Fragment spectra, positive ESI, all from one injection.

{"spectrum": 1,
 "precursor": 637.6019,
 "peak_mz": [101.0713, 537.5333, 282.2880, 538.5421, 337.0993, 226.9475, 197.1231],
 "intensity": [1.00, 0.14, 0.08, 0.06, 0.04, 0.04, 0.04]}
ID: Likely inorganic or metal-containing ion. This scan alone may not settle the call. (p = 0.76). It comes off at 10.5 min.

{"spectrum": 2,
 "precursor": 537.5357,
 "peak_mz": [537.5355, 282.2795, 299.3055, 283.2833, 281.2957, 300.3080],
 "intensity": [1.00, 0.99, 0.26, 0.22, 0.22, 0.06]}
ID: [M+H]+ of C34H68N2O2; a weak lead is N-[2-(hexadecanoylamino)ethyl]hexadecanamide, CCCCCCCCCCCCCCCC(=O)NCCNC(=O)CCCCCCCCCCCCCCC or something close to it. (p = 0.68). It comes off at 10.5 min.
Candidates for C34H68N2O2 [M+H]+, with the chance of each: N-[2-(hexadecanoylamino)ethyl]hexadecanamide, CCCCCCCCCCCCCCCC(=O)NCCNC(=O)CCCCCCCCCCCCCCC 68%; other 32%
Assigned peaks: 281.2957 C18H37N2+; 282.2795 C18H36NO+; 299.3055 C18H39N2O+; 537.5355 C34H69N2O2+ precursor

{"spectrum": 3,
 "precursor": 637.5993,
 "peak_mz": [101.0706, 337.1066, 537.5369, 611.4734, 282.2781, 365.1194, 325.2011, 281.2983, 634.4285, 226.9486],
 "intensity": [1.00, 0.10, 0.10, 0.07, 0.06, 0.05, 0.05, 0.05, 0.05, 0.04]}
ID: Likely inorganic or metal-containing ion. This scan alone may not settle the call. (p = 0.78). It comes off at 10.5 min.

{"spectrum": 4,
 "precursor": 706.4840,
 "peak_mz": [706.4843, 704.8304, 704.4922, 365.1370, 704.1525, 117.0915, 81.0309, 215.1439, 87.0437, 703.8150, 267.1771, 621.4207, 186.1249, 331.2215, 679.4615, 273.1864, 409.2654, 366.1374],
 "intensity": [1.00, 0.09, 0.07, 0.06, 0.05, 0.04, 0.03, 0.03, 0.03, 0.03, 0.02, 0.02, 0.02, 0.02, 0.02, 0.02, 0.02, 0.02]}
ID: By mass alone: 117.0915 C6H13O2+, 87.0437 C4H7O2+. It comes off at 10.5 min.

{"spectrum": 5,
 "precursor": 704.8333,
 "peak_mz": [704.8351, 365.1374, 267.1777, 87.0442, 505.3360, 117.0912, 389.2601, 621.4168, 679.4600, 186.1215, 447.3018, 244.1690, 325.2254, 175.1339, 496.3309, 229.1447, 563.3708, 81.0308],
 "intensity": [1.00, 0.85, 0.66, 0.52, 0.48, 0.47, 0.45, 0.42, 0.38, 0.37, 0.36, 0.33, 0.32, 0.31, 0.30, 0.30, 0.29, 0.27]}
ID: By mass alone: 117.0912 C6H13O2+, 87.0442 C4H7O2+. It comes off at 10.5 min.

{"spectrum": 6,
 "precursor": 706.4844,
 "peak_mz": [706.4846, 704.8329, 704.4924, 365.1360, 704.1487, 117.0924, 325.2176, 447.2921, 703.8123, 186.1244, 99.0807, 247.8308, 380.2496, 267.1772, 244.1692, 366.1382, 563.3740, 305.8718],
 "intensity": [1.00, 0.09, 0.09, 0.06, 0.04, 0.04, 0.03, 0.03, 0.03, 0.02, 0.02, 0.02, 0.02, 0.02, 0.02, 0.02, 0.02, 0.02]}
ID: By mass alone: 99.0807 C6H11O+. It comes off at 10.5 min.

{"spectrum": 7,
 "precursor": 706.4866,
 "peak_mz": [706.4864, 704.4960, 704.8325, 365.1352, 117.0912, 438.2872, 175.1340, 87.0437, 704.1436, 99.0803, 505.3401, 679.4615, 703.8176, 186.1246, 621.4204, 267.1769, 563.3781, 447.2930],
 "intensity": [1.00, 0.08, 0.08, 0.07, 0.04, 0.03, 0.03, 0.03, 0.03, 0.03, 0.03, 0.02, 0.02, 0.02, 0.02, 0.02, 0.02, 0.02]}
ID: By mass alone: 117.0912 C6H13O2+, 87.0437 C4H7O2+. It comes off at 10.5 min.

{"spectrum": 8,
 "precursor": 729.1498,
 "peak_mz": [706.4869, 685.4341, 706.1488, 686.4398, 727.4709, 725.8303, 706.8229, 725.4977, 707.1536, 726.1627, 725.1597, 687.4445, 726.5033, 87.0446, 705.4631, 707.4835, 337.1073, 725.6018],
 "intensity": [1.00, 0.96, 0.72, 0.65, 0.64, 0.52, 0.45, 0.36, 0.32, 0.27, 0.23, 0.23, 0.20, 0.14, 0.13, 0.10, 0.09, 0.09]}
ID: By mass alone: 87.0446 C4H7O2+. It comes off at 10.6 min.

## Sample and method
Organism or sample type: Homo sapiens
Acquired on: maXis
Study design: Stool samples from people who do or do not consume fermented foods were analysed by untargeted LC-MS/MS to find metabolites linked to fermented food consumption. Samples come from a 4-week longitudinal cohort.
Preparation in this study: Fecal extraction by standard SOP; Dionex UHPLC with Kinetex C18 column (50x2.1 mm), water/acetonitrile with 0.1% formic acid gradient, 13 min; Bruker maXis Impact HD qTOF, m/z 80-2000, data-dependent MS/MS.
Material: feces
Data set: Danone fermentation study
